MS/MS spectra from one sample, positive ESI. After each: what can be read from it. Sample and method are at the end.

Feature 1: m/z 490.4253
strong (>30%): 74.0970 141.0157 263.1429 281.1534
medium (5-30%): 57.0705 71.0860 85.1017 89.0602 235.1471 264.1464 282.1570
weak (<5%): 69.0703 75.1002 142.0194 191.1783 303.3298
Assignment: Tentative composition C31H56NO3+. Retention time: 634 s.

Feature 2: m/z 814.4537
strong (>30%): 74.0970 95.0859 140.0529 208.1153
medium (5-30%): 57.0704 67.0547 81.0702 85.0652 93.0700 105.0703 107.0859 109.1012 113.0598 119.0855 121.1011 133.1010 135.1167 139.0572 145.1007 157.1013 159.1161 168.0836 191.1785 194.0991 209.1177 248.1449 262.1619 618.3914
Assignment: Small ions: 157.1013 C12H13+, 135.1167 C10H15+, 133.1010 C10H13+, 121.1011 C9H13+, 119.0855 C9H11+, 113.0598 C6H9O2+, 109.1012 C8H13+, 107.0859 C8H11+, 105.0703 C8H9+, 95.0859 C7H11+, 93.0700 C7H9+, 85.0652 C5H9O+, 81.0702 C6H9+, 74.0970 C4H12N+, 67.0547 C5H7+, 57.0704 C4H9+. No confident formula. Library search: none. Retention time: 634 s.

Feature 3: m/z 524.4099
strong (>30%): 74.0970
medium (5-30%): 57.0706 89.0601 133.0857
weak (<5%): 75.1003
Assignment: Tentative composition C34H54NO3+. Estimated probability 0.86. Retention time: 634 s.
Fragment ions: 57.0706 C4H9+

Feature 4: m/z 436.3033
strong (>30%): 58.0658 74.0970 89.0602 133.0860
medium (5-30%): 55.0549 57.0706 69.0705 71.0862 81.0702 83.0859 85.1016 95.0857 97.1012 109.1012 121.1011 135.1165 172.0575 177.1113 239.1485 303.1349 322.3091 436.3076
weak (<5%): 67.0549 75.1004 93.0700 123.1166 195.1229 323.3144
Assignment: Small ions: 133.0860 C6H13O3+, 121.1011 C9H13+, 109.1012 C8H13+, 97.1012 C7H13+, 95.0857 C7H11+, 89.0602 C4H9O2+, 85.1016 C6H13+, 83.0859 C6H11+, 81.0702 C6H9+. Often a marker: 133.0860 (polyethylene glycol unit), 89.0602 (polyethylene glycol unit); isomers are possible. No confident formula. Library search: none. Retention time: 634 s.

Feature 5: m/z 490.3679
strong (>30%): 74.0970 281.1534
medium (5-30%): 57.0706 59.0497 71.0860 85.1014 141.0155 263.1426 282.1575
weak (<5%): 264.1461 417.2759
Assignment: Small ions: 85.1014 C6H13+, 71.0860 C5H11+, 59.0497 C3H7O+. No confident formula. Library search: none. Retention time: 635 s.

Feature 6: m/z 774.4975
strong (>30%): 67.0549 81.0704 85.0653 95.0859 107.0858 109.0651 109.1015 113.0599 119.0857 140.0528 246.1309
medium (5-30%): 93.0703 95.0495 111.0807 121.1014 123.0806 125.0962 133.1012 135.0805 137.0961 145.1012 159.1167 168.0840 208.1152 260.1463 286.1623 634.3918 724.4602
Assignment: Small ions: 159.1167 C12H15+, 145.1012 C11H13+, 137.0961 C9H13O+, 135.0805 C9H11O+, 133.1012 C10H13+, 125.0962 C8H13O+, 123.0806 C8H11O+, 121.1014 C9H13+, 119.0857 C9H11+, 113.0599 C6H9O2+, 111.0807 C7H11O+, 109.1015 C8H13+, 109.0651 C7H9O+, 107.0858 C8H11+, 95.0859 C7H11+, 95.0495 C6H7O+, 93.0703 C7H9+, 85.0653 C5H9O+, 81.0704 C6H9+. No confident formula. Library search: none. Retention time: 635 s.

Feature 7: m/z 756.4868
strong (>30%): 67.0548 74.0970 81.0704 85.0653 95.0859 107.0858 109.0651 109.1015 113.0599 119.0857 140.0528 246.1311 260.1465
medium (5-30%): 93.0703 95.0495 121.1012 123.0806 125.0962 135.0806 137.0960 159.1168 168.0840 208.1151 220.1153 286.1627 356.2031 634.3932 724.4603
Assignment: Mass differences fit CH4O to 724.4603. Small ions: 159.1168 C12H15+, 137.0960 C9H13O+, 135.0806 C9H11O+, 125.0962 C8H13O+, 123.0806 C8H11O+, 121.1012 C9H13+, 119.0857 C9H11+, 113.0599 C6H9O2+, 109.1015 C8H13+, 109.0651 C7H9O+, 107.0858 C8H11+, 95.0859 C7H11+, 95.0495 C6H7O+, 93.0703 C7H9+, 85.0653 C5H9O+, 81.0704 C6H9+. No confident formula. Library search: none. Retention time: 637 s.

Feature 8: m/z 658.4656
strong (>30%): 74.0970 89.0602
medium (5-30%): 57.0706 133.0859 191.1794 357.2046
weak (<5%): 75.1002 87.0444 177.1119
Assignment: Small ions: 133.0859 C6H13O3+, 89.0602 C4H9O2+. Often a marker: 133.0859 (polyethylene glycol unit), 89.0602 (polyethylene glycol unit); isomers are possible. No confident formula. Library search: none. Retention time: 641 s.

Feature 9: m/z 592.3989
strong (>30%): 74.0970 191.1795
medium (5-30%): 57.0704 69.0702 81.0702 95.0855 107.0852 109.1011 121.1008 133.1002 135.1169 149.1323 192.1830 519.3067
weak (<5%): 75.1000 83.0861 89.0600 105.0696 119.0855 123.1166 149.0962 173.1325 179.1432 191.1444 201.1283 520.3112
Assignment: Small ions: 149.1323 C11H17+, 135.1169 C10H15+, 121.1008 C9H13+, 109.1011 C8H13+, 95.0855 C7H11+, 81.0702 C6H9+, 69.0702 C5H9+, 57.0704 C4H9+. No confident formula. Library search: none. Retention time: 644 s.

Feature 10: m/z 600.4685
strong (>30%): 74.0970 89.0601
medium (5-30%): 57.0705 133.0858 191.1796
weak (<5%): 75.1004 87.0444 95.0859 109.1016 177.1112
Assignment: The ion is C30H66NO10+. This scan alone may not settle the call. Estimated probability 0.97. Retention time: 646 s.
Fragment ions: 57.0705 C4H9+; 89.0601 C4H9O2+; 95.0859 C7H11+; 109.1016 C8H13+; 133.0858 C6H13O3+; 191.1796 C14H23+

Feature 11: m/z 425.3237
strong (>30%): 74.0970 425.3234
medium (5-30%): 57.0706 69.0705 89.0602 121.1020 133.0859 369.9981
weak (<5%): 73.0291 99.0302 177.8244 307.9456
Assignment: Tentative composition C23H46NaO5+. This ion alone may not settle the call. Retention time: 647 s.

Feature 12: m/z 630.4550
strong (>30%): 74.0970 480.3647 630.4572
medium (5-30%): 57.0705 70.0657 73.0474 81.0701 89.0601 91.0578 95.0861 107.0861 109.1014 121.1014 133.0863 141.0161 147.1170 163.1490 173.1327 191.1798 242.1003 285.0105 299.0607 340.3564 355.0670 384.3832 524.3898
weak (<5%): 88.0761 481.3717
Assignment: Small ions: 173.1327 C13H17+, 147.1170 C11H15+, 133.0863 C6H13O3+, 121.1014 C9H13+, 109.1014 C8H13+, 107.0861 C8H11+, 89.0601 C4H9O2+, 81.0701 C6H9+. No confident formula. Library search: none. Retention time: 652 s.

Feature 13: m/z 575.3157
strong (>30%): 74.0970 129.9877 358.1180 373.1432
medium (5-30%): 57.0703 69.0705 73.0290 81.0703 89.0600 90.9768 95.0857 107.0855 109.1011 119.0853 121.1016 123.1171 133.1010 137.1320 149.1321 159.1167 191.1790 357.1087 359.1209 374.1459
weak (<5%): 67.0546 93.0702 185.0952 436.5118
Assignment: Small ions: 159.1167 C12H15+, 133.1010 C10H13+, 123.1171 C9H15+, 121.1016 C9H13+, 119.0853 C9H11+, 109.1011 C8H13+, 107.0855 C8H11+, 95.0857 C7H11+, 89.0600 C4H9O2+, 81.0703 C6H9+, 74.0970 C4H12N+, 57.0703 C4H9+. No confident formula. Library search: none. Retention time: 659 s.

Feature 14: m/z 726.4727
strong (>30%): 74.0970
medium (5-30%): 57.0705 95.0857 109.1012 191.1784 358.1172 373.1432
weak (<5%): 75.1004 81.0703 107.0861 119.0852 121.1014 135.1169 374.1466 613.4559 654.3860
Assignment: Small ions: 109.1012 C8H13+, 95.0857 C7H11+. No confident formula. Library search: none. Retention time: 662 s.

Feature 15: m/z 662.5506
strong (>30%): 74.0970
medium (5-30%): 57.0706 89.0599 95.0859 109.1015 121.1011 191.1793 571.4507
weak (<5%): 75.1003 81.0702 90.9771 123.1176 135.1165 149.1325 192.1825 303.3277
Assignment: Tentative formulas, best first: C44H72NO3+ 0.77. Under C44H72NO3+: main product ions: 191.1793 C14H23+, 121.1011 C9H13+, 109.1015 C8H13+, 95.0859 C7H11+, 74.0970 C4H12N+, 57.0706 C4H9+. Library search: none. Retention time: 664 s.

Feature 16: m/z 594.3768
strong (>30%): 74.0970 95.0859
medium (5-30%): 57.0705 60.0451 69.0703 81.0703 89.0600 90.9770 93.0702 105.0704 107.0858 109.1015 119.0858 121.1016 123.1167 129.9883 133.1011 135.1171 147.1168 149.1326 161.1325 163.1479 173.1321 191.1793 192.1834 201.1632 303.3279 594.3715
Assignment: Small ions: 163.1479 C12H19+, 161.1325 C12H17+, 149.1326 C11H17+, 147.1168 C11H15+, 135.1171 C10H15+, 133.1011 C10H13+, 123.1167 C9H15+, 121.1016 C9H13+, 119.0858 C9H11+, 109.1015 C8H13+, 107.0858 C8H11+, 105.0704 C8H9+, 95.0859 C7H11+, 93.0702 C7H9+, 89.0600 C4H9O2+, 81.0703 C6H9+, 69.0703 C5H9+. No confident formula. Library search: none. Retention time: 667 s.

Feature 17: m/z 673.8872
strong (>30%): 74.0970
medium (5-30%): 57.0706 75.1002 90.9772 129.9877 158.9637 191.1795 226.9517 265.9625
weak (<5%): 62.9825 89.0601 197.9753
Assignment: Likely inorganic or metal-containing ion. This scan alone may not settle the call. Estimated probability 0.78. Retention time: 667 s.

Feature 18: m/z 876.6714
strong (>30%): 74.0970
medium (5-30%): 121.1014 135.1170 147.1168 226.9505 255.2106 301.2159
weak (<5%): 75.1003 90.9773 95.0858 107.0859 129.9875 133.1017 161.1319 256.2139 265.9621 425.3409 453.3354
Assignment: Small ions: 147.1168 C11H15+, 135.1170 C10H15+, 121.1014 C9H13+, 74.0970 C4H12N+. No confident formula. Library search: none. Retention time: 669 s.

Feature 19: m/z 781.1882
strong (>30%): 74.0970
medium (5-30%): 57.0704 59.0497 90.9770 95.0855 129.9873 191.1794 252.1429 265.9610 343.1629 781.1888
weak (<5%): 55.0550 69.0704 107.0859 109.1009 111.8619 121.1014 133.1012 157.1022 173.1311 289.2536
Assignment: Small ions: 95.0855 C7H11+, 59.0497 C3H7O+. No confident formula. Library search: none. Retention time: 669 s.

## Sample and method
Source given for the study: environmental samples
MS platform: Q Exactive HF
Preparation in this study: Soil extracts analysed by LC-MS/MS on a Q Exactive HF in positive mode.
Setting: forest
Material: forest soil
Method: positive mode LC-MS/MS, Q Exactive HF
Data set: Tuebingen Forest Soil Meta-Metabolome
MassIVE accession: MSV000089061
